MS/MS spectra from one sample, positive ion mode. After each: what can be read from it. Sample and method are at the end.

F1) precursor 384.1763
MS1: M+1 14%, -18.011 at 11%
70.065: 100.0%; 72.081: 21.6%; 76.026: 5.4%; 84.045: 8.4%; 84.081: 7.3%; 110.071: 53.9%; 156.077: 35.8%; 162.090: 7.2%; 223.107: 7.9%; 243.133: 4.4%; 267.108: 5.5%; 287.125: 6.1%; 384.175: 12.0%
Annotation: Tentative composition C17H26N3O7+. Elutes at 12.7 min. CE 50.
Peak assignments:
- 384.175: precursor
- 243.133: C11H19N2O4+
- 223.107: C11H15N2O3+
- 156.077: C6H10N3O2+
- 110.071: C5H8N3+
- 84.081: C5H10N+
- 84.045: C4H6NO+
- 72.081: C4H10N+
- 70.065: C4H8N+

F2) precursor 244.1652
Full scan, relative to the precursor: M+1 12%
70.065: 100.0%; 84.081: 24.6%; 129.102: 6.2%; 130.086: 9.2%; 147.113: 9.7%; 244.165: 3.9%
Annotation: Tentatively Lysylproline, NCCCCC(N)C(=O)N1CCCC1C(=O)O or a related isomer (C11H21N3O3, [M+H]+). Class: Carboxylic acids and derivatives. Elutes at 12.8 min. CE 50.
Chance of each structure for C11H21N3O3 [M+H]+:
- Lysylproline, NCCCCC(N)C(=O)N1CCCC1C(=O)O 17%
- prolyllysine, NCCCCC(NC(=O)C1CCCN1)C(=O)O 14%
- none of these 69%
Peak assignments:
- 244.165: precursor
- 147.113: C6H15N2O2+
- 130.086: C6H12NO2+
- 129.102: C6H13N2O+
- 84.081: C5H10N+
- 70.065: C4H8N+

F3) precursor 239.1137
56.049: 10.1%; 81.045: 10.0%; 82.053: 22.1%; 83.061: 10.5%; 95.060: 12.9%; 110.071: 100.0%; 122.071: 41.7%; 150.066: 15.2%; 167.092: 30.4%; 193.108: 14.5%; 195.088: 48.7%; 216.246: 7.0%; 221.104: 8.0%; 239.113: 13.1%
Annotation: Ion C10H15N4O3+, likely [M+H]+ of C10H14N4O3; structure open. Class: Carboxylic acids and derivatives. Elutes at 13.2 min. CE 50.
Chance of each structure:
- CC(O)C1NC(=O)C(Cc2cnc[nH]2)NC1=O as [M+H]+ (in silico) 13%
- Thr-His, CC(O)C(N)C(=O)NC(Cc1cnc[nH]1)C(=O)O as [M+H-H2O]+ 10%
- none of these 77%
Peak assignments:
- 239.113: precursor
- 221.104: C10H13N4O2+
- 195.088: C8H11N4O2+
- 193.108: C9H13N4O+
- 167.092: C7H11N4O+
- 150.066: C7H8N3O+
- 122.071: C6H8N3+
- 110.071: C5H8N3+
- 95.060: C5H7N2+
- 83.061: C4H7N2+
- 81.045: C4H5N2+
- 56.049: C3H6N+

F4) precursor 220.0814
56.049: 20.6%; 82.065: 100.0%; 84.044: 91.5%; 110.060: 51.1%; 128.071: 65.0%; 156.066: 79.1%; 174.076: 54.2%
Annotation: Tentatively 2-(1-carboxyethylamino)pentanedioic acid, CC(NC(CCC(=O)O)C(=O)O)C(=O)O (C8H13NO6, [M+H]+). Class: Carboxylic acids and derivatives. Elutes at 12.7 min. CE 50.
Chance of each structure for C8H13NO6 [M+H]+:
- 2-(1-carboxyethylamino)pentanedioic acid, CC(NC(CCC(=O)O)C(=O)O)C(=O)O 58%
- none of these 42%
Peak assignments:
- 174.076: C7H12NO4+
- 156.066: C7H10NO3+
- 128.071: C6H10NO2+
- 110.060: C6H8NO+
- 84.044: C4H6NO+
- 82.065: C5H8N+
- 56.049: C3H6N+

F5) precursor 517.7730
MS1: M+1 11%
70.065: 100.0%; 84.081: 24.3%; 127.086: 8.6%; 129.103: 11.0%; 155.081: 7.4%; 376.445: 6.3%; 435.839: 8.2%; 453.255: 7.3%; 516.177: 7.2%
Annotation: Small ions: 155.081 C7H11N2O2+, 129.103 C6H13N2O+, 127.086 C6H11N2O+, 84.081 C5H10N+, 70.065 C4H8N+. Elutes at 12.7 min. CE 50.

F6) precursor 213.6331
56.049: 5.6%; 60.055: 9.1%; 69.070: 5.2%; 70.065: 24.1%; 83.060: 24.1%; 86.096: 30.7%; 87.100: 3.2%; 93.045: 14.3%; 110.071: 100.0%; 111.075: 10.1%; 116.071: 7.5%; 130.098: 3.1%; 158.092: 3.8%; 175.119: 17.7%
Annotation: No annotation. The spectrum may be mixed. Elutes at 12.7 min. CE 50.

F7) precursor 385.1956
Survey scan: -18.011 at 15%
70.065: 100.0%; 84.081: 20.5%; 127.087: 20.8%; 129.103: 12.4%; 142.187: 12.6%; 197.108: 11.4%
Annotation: Small ions: 127.087 C6H11N2O+, 84.081 C5H10N+, 70.065 C4H8N+. Elutes at 12.8 min. CE 50.

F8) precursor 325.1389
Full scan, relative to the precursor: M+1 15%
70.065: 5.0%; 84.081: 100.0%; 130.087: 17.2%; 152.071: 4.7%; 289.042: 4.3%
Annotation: Tentative composition C15H21N2O6+. Elutes at 12.7 min. CE 50.
Peak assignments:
- 152.071: C8H10NO2+
- 130.087: C6H12NO2+
- 84.081: C5H10N+
- 70.065: C4H8N+

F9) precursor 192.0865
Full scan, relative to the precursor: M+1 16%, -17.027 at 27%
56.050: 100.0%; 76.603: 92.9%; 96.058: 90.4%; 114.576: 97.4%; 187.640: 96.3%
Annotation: The ion is C7H14NO5+. A better scan would help confirm this. Some main peaks are unassigned, so the spectrum may be mixed. Elutes at 13.0 min. CE 50.

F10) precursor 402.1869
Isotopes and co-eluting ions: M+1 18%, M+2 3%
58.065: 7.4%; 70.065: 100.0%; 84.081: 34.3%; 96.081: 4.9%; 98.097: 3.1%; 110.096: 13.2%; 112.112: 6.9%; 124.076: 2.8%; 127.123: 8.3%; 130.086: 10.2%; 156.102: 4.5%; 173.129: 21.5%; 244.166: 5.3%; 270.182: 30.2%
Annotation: Formula candidates: C17H28N3O8+ (score 0.77, explains 95%). The first would be C17H27N3O8 as [M+H]+. If C17H28N3O8+: fragment formulas: 270.182 C13H24N3O3+, 244.166 C11H22N3O3+, 173.129 C8H17N2O2+, 156.102 C8H14NO2+, 130.086 C6H12NO2+, 127.123 C7H15N2+, 112.112 C7H14N+, 110.096 C7H12N+, 96.081 C6H10N+, 84.081 C5H10N+, 70.065 C4H8N+, 58.065 C3H8N+. Elutes at 12.7 min. CE 50.

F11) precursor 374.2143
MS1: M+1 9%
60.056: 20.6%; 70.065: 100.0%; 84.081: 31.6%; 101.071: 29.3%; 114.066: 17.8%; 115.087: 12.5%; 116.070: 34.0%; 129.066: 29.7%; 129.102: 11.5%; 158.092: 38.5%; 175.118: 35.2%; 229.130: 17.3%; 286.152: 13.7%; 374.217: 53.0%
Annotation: Small ions: 158.092 C6H12N3O2+, 129.102 C6H13N2O+, 129.066 C5H9N2O2+, 116.070 C5H10NO2+, 114.066 C4H8N3O+, 101.071 C4H9N2O+, 84.081 C5H10N+, 70.065 C4H8N+. Elutes at 12.9 min. CE 50.

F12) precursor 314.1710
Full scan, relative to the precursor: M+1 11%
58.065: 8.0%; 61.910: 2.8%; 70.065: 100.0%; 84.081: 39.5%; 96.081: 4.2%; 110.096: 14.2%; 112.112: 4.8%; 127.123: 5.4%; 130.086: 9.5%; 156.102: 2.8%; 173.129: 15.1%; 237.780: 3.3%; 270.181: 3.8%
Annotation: Ion C14H24N3O5+, likely [M+H]+ of C14H23N3O5; structure open. Class: Carboxylic acids and derivatives. Elutes at 12.7 min. CE 50.
Peak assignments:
- 173.129: C8H17N2O2+
- 130.086: C6H12NO2+
- 127.123: C7H15N2+
- 112.112: C7H14N+
- 110.096: C7H12N+
- 96.081: C6H10N+
- 84.081: C5H10N+
- 70.065: C4H8N+
- 58.065: C3H8N+

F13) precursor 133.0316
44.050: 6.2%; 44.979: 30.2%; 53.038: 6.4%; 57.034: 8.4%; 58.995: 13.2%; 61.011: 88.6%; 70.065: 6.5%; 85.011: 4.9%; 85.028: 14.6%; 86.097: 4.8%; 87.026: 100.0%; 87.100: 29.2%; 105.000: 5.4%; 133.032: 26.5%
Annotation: Ion C5H9O2S+, likely [M+H]+ of C5H8O2S; structure open. The spectrum may be mixed. Elutes at 13.0 min. CE 50.
Chance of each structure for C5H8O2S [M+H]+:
- 3-methylsulfanyloxolan-2-one, CSC1CCOC1=O 19%
- none of these 81%
Peak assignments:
- 133.032: precursor
- 105.000: C3H5O2S+
- 87.026: C4H7S+
- 85.028: C4H5O2+
- 85.011: C4H5S+
- 61.011: C2H5S+
- 58.995: C2H3S+
- 57.034: C3H5O+
- 53.038: C4H5+
- 44.979: CHS+

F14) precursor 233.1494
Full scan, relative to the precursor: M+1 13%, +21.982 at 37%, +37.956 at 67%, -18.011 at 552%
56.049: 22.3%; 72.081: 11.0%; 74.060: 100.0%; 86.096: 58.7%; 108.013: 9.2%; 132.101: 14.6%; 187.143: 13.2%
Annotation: Ion C10H21N2O4+, likely [M+H]+ of C10H20N2O4; structure open. Class: Carboxylic acids and derivatives. Elutes at 12.9 min. CE 50.
Chance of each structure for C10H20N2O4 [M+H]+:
- Threonylleucine, CC(C)CC(NC(=O)C(N)C(C)O)C(=O)O 30%
- Thr-Ile, CCC(C)C(NC(=O)C(N)C(C)O)C(=O)O 10%
- none of these 60%
Peak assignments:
- 187.143: C9H19N2O2+
- 132.101: C6H14NO2+
- 86.096: C5H12N+
- 74.060: C3H8NO+
- 72.081: C4H10N+
- 56.049: C3H6N+

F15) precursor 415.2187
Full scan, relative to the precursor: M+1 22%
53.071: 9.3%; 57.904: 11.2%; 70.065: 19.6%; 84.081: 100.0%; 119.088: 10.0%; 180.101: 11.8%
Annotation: Formula candidates: C18H31N4O7+ (score 0.14, explains 65%). Small ions: 84.081 C5H10N+, 70.065 C4H8N+. Elutes at 12.8 min. CE 50.

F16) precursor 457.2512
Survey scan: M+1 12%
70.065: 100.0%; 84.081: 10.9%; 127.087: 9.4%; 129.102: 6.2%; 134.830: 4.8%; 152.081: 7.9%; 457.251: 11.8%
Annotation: Tentative composition C18H33N8O6+. Elutes at 12.8 min. CE 50.
Peak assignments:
- 457.251: precursor
- 152.081: C7H10N3O+
- 129.102: C6H13N2O+
- 127.087: C6H11N2O+
- 84.081: C5H10N+
- 70.065: C4H8N+

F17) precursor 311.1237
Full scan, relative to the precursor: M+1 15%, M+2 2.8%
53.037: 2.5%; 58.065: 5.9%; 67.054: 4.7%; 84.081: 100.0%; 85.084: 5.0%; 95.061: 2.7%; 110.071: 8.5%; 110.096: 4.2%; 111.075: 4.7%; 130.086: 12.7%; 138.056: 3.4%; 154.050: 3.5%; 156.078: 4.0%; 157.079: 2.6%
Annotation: Formula candidates: C14H19N2O6+ (score 0.73, explains 64%). The first would be C14H18N2O6 as [M+H]+. If C14H19N2O6+: fragments: 130.086 C6H12NO2+, 110.096 C7H12N+, 84.081 C5H10N+, 67.054 C5H7+, 58.065 C3H8N+. Elutes at 12.9 min. CE 50.

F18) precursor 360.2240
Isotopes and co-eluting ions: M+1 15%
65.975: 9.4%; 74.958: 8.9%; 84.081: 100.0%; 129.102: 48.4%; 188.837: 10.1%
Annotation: Ion C15H30N5O5+, likely [M+H]+ of C15H29N5O5; structure open. A better scan would help confirm this. Elutes at 13.2 min. CE 50.
Peak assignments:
- 129.102: C6H13N2O+
- 84.081: C5H10N+

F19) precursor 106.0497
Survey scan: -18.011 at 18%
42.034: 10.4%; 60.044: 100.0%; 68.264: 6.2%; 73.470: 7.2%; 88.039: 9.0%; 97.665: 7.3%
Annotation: [M+H]+ of C3H7NO3, probably SERINE, NC(CO)C(=O)O. Class: Carboxylic acids and derivatives. Elutes at 13.0 min. CE 50.
Chance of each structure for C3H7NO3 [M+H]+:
- SERINE, NC(CO)C(=O)O 72%
- none of these 28%
Peak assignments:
- 88.039: C3H6NO2+
- 60.044: C2H6NO+
- 42.034: C2H4N+

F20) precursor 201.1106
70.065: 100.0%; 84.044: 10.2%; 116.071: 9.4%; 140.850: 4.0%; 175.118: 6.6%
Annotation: Small ions: 70.065 C4H8N+. Elutes at 13.1 min. CE 50.

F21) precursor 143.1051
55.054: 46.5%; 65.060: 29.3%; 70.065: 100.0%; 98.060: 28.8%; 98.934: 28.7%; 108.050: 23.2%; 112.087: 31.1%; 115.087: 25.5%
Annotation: Small ions: 115.087 C5H11N2O+, 112.087 C5H10N3+, 70.065 C4H8N+, 55.054 C4H7+. Elutes at 13.0 min. CE 50.

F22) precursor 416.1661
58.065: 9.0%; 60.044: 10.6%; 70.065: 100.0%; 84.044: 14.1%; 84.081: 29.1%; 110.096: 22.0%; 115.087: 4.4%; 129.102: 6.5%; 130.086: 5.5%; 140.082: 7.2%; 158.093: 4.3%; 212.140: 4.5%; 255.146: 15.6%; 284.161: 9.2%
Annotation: Formula candidates: C17H26N3O9+ (score 0.66, explains 88%). The first would be C17H25N3O9 as [M+H]+. If C17H26N3O9+: fragment formulas: 284.161 C13H22N3O4+, 212.140 C10H18N3O2+, 158.093 C6H12N3O2+, 140.082 C6H10N3O+, 130.086 C6H12NO2+, 129.102 C6H13N2O+, 115.087 C5H11N2O+, 110.096 C7H12N+, 84.081 C5H10N+, 84.044 C4H6NO+, 70.065 C4H8N+, 60.044 C2H6NO+, 58.065 C3H8N+. The spectrum may be mixed. Elutes at 13.1 min. CE 50.

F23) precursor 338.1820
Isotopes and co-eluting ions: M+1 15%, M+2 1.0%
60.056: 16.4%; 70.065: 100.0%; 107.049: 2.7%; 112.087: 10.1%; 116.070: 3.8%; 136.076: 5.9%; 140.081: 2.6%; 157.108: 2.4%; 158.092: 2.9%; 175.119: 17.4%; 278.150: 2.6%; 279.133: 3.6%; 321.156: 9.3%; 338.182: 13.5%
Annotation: Tentatively Arginyltyrosine, N=C(N)NCCCC(N)C(=O)NC(Cc1ccc(O)cc1)C(=O)O or a related isomer (C15H23N5O4, [M+H]+). Class: Carboxylic acids and derivatives. Elutes at 13.1 min. CE 50.
Chance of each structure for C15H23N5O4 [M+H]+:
- Arginyltyrosine, N=C(N)NCCCC(N)C(=O)NC(Cc1ccc(O)cc1)C(=O)O 18%
- Kyotorphin, N=C(N)NCCCC(NC(=O)C(N)Cc1ccc(O)cc1)C(=O)O 10%
- none of these 72%
Peak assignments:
- 338.182: precursor
- 321.156: C15H21N4O4+
- 175.119: C6H15N4O2+
- 136.076: C8H10NO+
- 112.087: C5H10N3+
- 70.065: C4H8N+

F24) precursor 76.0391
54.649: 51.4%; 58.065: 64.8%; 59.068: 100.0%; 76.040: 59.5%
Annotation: Tentative composition C2H6NO2+. Some main peaks are unassigned, so the spectrum may be mixed. Elutes at 13.0 min. CE 50.

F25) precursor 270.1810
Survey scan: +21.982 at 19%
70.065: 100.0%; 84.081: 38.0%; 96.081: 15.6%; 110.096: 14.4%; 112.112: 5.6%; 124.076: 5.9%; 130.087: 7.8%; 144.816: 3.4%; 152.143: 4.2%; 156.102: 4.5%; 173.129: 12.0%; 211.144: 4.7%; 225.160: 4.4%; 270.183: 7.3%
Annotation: Tentative composition C13H24N3O3+. Elutes at 12.7 min. CE 50.
Peak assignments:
- 270.183: precursor
- 225.160: C12H21N2O2+
- 211.144: C11H19N2O2+
- 173.129: C8H17N2O2+
- 156.102: C8H14NO2+
- 152.143: C10H18N+
- 130.087: C6H12NO2+
- 124.076: C7H10NO+
- 112.112: C7H14N+
- 110.096: C7H12N+
- 96.081: C6H10N+
- 84.081: C5H10N+
- 70.065: C4H8N+

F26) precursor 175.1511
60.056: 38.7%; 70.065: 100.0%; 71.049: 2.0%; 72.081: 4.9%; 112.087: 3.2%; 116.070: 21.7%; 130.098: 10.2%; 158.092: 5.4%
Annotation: No confident match or formula. The spectrum may be mixed. Elutes at 13.0 min. CE 50.

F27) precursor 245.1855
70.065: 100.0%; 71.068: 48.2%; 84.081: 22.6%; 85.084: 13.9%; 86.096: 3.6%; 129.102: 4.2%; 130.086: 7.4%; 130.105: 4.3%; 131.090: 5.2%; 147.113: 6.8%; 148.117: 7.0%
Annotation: Ion C12H25N2O3+, likely [M+H]+ of C12H24N2O3; structure open. Class: Carboxylic acids and derivatives. The spectrum may be mixed. Elutes at 12.8 min. CE 50.
Chance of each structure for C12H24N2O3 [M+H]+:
- 6-amino-2-(hexanoylamino)hexanoic acid, CCCCCC(=O)NC(CCCCN)C(=O)O 11%
- Ornithine-C7:0, CCCCCCC(=O)NC(CCCN)C(=O)O 5%
- none of these 84%
Peak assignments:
- 147.113: C6H15N2O2+
- 130.086: C6H12NO2+
- 129.102: C6H13N2O+
- 84.081: C5H10N+
- 70.065: C4H8N+

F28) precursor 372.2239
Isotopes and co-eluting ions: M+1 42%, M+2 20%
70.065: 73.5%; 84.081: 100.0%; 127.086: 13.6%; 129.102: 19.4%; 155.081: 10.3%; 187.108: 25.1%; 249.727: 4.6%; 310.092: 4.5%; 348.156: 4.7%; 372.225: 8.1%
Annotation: Small ions: 155.081 C7H11N2O2+, 129.102 C6H13N2O+, 127.086 C6H11N2O+, 84.081 C5H10N+, 70.065 C4H8N+. Elutes at 13.1 min. CE 50.

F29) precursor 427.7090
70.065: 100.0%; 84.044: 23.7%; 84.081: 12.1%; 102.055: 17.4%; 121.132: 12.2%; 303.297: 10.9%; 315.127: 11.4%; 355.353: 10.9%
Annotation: Small ions: 102.055 C4H8NO2+, 84.081 C5H10N+, 84.044 C4H6NO+, 70.065 C4H8N+. Elutes at 13.2 min. CE 50.

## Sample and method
MS platform: Thermo Orbitrap Exploris 240
Run type: pooled QC
This injection: material: Bacterial cells
Dataset: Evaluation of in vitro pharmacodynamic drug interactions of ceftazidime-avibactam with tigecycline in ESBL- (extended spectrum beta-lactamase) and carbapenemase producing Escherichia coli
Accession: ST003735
